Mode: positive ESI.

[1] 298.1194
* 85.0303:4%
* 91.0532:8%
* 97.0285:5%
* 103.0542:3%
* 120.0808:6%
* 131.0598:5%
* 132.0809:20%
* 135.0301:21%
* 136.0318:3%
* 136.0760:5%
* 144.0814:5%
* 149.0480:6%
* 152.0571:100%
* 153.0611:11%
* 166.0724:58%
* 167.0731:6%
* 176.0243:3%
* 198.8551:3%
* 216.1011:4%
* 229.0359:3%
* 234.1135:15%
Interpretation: Fragments with one fitting formula: 132.0809 C9H10N+, 120.0808 C8H10N+. Observed at 71 s.

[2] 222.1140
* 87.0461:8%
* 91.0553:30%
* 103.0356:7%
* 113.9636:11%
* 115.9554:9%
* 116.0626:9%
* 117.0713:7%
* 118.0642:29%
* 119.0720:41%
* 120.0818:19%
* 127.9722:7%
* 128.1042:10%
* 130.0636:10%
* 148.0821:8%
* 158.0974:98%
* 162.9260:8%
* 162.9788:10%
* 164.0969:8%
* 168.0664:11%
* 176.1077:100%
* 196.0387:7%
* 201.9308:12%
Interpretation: Tentatively 2-(2-oxopropylamino)-3-phenylpropanoic acid, CC(=O)CNC(Cc1ccccc1)C(=O)O (C12H15NO3, [M+H]+). This scan alone may not settle the call. Observed at 97 s.
Chance of each structure for C12H15NO3 [M+H]+: 2-(2-oxopropylamino)-3-phenylpropanoic acid, CC(=O)CNC(Cc1ccccc1)C(=O)O, p=0.57; something else, p=0.43
Annotated peaks: 176.1077 C11H14NO+ (loss of CH2O2); 168.0664 C8H10NO3+ (loss of C4H6); 158.0974 C11H12N+ (loss of CH2O2 + H2O); 120.0818 C8H10N+; 91.0553 C7H7+

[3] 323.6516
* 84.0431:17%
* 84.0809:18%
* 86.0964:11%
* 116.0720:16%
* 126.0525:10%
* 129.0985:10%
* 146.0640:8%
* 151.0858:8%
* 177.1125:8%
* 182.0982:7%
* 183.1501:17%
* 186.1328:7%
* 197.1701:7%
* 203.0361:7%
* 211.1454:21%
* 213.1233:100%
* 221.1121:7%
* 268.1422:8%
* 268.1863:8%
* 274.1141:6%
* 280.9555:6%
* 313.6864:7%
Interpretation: Fragments with one fitting formula: 86.0964 C5H12N+, 84.0809 C5H10N+. Often a marker: 84.0809 (lysine or pipecolate immonium); isomers are possible. Observed at 104 s.

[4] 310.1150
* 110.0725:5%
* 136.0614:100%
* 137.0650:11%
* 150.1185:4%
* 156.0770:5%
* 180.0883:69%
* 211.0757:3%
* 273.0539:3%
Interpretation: Best ion formula, uncertain: C12H16N5O5+. Observed at 106 s.
Chance of each structure for C12H15N5O5 [M+H]+: CC(=O)OCC1OC(n2cnc3c(N)ncnc32)C(O)C1O, p=0.10; CC(=O)Nc1ncnc2c1ncn2C1OC(CO)C(O)C1O, p=0.03; something else, p=0.87
Annotated peaks: 156.0770 C6H10N3O2+; 110.0725 C5H8N3+

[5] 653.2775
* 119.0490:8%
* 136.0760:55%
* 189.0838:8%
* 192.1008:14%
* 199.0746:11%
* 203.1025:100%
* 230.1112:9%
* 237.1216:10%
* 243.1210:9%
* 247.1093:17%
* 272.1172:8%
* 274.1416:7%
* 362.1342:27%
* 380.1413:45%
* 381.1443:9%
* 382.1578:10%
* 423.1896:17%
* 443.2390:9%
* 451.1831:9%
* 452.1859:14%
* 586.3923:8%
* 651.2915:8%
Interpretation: Best ion formula, uncertain: C28H41N6O12+. Observed at 116 s.
Annotated peaks: 382.1578 C12H24N5O9+; 380.1413 C12H22N5O9+; 274.1416 C11H20N3O5+; 247.1093 C13H15N2O3+; 243.1210 C8H15N6O3+; 203.1025 C8H15N2O4+; 199.0746 C11H9N3O+•; 136.0760 C8H10NO+; 119.0490 C8H7O+

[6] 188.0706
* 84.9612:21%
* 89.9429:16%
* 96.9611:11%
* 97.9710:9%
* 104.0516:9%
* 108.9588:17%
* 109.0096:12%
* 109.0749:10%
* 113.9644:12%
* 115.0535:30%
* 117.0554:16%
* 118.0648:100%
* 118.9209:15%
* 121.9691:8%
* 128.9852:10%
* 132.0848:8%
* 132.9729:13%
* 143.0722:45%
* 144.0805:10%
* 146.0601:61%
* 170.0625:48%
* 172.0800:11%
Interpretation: The ion is C11H10NO2+. Observed at 117 s.

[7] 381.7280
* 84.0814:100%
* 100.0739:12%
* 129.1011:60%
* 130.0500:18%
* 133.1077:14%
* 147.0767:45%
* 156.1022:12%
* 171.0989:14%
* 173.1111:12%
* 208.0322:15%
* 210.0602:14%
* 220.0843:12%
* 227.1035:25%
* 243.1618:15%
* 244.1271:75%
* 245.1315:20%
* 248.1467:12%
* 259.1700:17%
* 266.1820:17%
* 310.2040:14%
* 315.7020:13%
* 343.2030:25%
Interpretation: Fragments with one fitting formula: 147.0767 C5H11N2O3+, 130.0500 C5H8NO3+, 84.0814 C5H10N+. Often a marker: 84.0814 (lysine or pipecolate immonium); isomers are possible. Observed at 123 s.

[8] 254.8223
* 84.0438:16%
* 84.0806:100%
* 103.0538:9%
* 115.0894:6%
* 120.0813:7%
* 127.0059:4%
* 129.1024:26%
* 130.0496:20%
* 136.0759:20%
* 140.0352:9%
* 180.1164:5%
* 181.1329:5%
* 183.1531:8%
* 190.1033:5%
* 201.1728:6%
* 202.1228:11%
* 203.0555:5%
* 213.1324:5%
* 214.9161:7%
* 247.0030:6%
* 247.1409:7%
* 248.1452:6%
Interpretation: Not annotated. Observed at 125 s.

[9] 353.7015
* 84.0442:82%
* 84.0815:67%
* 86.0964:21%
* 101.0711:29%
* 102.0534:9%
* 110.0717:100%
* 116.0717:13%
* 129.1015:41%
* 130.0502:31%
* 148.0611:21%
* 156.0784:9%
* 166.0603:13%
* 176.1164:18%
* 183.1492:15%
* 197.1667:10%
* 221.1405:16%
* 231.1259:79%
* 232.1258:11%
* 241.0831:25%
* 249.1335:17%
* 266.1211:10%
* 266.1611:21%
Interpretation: Fragments with one fitting formula: 130.0502 C5H8NO3+, 116.0717 C5H10NO2+, 101.0711 C4H9N2O+, 86.0964 C5H12N+, 84.0815 C5H10N+, 84.0442 C4H6NO+. Often a marker: 86.0964 (leucine or isoleucine immonium), 84.0815 (lysine or pipecolate immonium), 84.0442 (glutamate or glutamine fragment); isomers are possible. Observed at 133 s.

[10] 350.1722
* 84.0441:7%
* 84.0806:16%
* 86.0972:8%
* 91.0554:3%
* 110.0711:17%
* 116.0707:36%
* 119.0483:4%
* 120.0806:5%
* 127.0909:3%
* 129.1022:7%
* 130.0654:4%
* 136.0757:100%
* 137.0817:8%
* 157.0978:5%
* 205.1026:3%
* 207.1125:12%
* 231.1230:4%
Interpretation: [M+H]+ of C17H23N3O5; a weak lead is Ala-Tyr-Pro, CC(N)C(=O)NC(Cc1ccc(O)cc1)C(=O)N1CCCC1C(=O)O or something close to it. Observed at 136 s.
Chance of each structure for C17H23N3O5 [M+H]+: Ala-Tyr-Pro, CC(N)C(=O)NC(Cc1ccc(O)cc1)C(=O)N1CCCC1C(=O)O, p=0.26; Tyr-Ala-Pro, CC(NC(=O)C(N)Cc1ccc(O)cc1)C(=O)N1CCCC1C(=O)O, p=0.14; something else, p=0.60
Annotated peaks: 231.1230 C11H19O5+; 207.1125 C11H15N2O2+; 157.0978 C7H13N2O2+; 136.0757 C8H10NO+; 130.0654 C9H8N+; 129.1022 C6H13N2O+; 120.0806 C8H10N+; 116.0707 C5H10NO2+; 110.0711 C5H8N3+; 86.0972 C5H12N+; 84.0806 C5H10N+; 84.0441 C4H6NO+

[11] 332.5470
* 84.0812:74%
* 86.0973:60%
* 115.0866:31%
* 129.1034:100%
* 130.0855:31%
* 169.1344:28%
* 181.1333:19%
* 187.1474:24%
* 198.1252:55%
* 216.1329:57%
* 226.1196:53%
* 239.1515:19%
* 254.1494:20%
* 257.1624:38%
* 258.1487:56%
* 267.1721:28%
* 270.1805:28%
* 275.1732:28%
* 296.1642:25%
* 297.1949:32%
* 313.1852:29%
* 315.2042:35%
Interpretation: Fragments with one fitting formula: 129.1034 C6H13N2O+, 115.0866 C5H11N2O+, 86.0973 C5H12N+, 84.0812 C5H10N+. Often a marker: 86.0973 (leucine or isoleucine immonium), 84.0812 (lysine or pipecolate immonium); isomers are possible. Observed at 139 s.

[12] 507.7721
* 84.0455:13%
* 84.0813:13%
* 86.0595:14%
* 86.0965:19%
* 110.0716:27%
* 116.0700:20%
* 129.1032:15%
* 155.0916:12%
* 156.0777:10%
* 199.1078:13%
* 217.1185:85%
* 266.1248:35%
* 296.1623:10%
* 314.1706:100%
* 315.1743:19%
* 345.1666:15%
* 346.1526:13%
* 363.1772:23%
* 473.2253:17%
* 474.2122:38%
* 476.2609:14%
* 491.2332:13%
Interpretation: Fragments with one fitting formula: 129.1032 C6H13N2O+, 116.0700 C5H10NO2+, 86.0965 C5H12N+, 86.0595 C4H8NO+, 84.0813 C5H10N+, 84.0455 C4H6NO+. Often a marker: 86.0965 (leucine or isoleucine immonium); isomers are possible. Observed at 140 s.

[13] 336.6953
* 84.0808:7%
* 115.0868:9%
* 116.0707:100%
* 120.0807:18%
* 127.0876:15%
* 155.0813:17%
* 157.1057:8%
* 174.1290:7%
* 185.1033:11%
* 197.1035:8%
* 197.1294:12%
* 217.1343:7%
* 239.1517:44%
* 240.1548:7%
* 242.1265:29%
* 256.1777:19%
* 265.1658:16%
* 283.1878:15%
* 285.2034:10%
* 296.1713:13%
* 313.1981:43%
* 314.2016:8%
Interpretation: Fragments with one fitting formula: 127.0876 C6H11N2O+, 120.0807 C8H10N+, 116.0707 C5H10NO2+, 115.0868 C5H11N2O+, 84.0808 C5H10N+. Often a marker: 120.0807 (phenylalanine immonium); isomers are possible. Observed at 147 s.

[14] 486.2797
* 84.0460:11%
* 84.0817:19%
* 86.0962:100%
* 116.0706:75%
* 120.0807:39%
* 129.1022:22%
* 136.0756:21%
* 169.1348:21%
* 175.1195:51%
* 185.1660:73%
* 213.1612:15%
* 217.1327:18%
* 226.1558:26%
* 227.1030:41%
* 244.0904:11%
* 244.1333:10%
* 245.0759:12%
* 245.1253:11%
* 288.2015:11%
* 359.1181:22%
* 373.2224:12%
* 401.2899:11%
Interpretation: Fragments with one fitting formula: 169.1348 C9H17N2O+, 120.0807 C8H10N+, 116.0706 C5H10NO2+, 86.0962 C5H12N+, 84.0817 C5H10N+. Often a marker: 120.0807 (phenylalanine immonium), 86.0962 (leucine or isoleucine immonium), 84.0817 (lysine or pipecolate immonium); isomers are possible. Observed at 150 s.

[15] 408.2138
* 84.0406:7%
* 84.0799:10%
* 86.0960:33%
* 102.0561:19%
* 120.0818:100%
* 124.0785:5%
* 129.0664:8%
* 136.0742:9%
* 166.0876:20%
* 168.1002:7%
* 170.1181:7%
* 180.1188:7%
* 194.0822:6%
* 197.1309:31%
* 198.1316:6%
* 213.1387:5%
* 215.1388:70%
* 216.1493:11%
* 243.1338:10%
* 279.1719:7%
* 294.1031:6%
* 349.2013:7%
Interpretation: [M+H]+ of C20H29N3O6; a weak lead is Glu-Ile-Phe, CCC(C)C(NC(=O)C(N)CCC(=O)O)C(=O)NC(Cc1ccccc1)C(=O)O or something close to it. Observed at 159 s.
Chance of each structure for C20H29N3O6 [M+H]+: Glu-Leu-Phe, CC(C)CC(NC(=O)C(N)CCC(=O)O)C(=O)NC(Cc1ccccc1)C(=O)O, p=0.30; Glu-Ile-Phe, CCC(C)C(NC(=O)C(N)CCC(=O)O)C(=O)NC(Cc1ccccc1)C(=O)O, p=0.28; something else, p=0.42
Annotated peaks: 279.1719 C15H23N2O3+; 243.1338 C11H19N2O4+; 216.1493 C13H18N3+; 215.1388 C10H19N2O3+; 213.1387 C14H17N2+; 194.0822 C10H12NO3+; 170.1181 C9H16NO2+; 166.0876 C9H12NO2+; 129.0664 C5H9N2O2+; 120.0818 C8H10N+; 102.0561 C4H8NO2+; 86.0960 C5H12N+

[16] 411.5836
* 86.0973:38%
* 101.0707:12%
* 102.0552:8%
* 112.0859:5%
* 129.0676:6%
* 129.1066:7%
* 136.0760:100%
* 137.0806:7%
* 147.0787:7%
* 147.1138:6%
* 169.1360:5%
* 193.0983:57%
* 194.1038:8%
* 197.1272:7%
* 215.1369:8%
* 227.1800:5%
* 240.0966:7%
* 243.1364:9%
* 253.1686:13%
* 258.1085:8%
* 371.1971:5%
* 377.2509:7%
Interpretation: Fragments with one fitting formula: 102.0552 C4H8NO2+, 101.0707 C4H9N2O+, 86.0973 C5H12N+. Often a marker: 86.0973 (leucine or isoleucine immonium); isomers are possible. Observed at 167 s.

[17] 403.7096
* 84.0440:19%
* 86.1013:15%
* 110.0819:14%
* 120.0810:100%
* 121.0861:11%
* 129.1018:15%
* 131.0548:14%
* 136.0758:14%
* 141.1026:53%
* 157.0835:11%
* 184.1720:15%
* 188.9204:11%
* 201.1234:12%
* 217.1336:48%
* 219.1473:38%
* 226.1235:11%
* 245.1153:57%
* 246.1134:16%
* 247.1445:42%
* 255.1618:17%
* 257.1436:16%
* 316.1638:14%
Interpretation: Fragments with one fitting formula: 120.0810 C8H10N+, 84.0440 C4H6NO+. Often a marker: 120.0810 (phenylalanine immonium), 84.0440 (glutamate or glutamine fragment); isomers are possible. Observed at 169 s.

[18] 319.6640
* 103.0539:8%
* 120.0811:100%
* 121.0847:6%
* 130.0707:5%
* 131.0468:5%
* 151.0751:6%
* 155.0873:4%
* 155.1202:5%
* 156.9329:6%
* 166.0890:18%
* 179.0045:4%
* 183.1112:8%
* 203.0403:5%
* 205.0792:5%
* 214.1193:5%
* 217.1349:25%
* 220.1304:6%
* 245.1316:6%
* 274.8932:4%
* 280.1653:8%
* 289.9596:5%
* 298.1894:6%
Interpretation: Fragments with one fitting formula: 103.0539 C8H7+. Observed at 177 s.

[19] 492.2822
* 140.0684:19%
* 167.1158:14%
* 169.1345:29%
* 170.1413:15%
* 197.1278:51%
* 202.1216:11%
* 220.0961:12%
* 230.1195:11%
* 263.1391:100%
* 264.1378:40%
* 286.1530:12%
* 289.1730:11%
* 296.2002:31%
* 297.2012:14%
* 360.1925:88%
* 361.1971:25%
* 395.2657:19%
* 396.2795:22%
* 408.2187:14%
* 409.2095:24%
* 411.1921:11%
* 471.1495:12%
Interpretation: Fragments with one fitting formula: 169.1345 C9H17N2O+. Observed at 180 s.

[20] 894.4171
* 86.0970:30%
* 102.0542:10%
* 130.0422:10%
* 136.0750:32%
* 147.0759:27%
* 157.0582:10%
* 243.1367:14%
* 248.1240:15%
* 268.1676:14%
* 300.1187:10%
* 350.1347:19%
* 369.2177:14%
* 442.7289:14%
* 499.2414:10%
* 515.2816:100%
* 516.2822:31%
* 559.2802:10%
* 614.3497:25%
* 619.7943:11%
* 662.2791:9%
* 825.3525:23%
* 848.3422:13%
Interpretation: Fragments with one fitting formula: 147.0759 C5H11N2O3+, 86.0970 C5H12N+. Often a marker: 86.0970 (leucine or isoleucine immonium); isomers are possible. Observed at 185 s.

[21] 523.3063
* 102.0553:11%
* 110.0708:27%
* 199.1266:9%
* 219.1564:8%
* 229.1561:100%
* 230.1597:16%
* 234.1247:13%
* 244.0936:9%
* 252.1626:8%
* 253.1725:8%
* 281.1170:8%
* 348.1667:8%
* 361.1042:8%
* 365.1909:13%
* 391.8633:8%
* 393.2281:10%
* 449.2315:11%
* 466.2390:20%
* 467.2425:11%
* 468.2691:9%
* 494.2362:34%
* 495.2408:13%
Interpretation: Fragments with one fitting formula: 110.0708 C5H8N3+, 102.0553 C4H8NO2+. Often a marker: 110.0708 (histidine immonium); isomers are possible. Observed at 185 s.

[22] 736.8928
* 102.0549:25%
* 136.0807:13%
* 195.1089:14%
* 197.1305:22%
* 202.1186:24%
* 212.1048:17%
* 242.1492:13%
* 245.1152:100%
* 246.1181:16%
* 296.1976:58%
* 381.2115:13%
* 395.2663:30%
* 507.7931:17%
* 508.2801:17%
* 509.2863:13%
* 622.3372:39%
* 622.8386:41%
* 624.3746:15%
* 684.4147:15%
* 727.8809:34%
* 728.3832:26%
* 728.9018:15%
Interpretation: Fragments with one fitting formula: 102.0549 C4H8NO2+. Observed at 192 s.

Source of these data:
Source: Prevotella denticola
Mass spectrometer: maXis
Sample: material: bacterial culture; strain: Prevotella denticola F0289, Oral Taxon 291; extract: methanol; method: polar C18 reverse phase, positive ESI, maXis Q-ToF; medium: fecal culture medium with bile salts; time: 72 h anaerobic incubation
Data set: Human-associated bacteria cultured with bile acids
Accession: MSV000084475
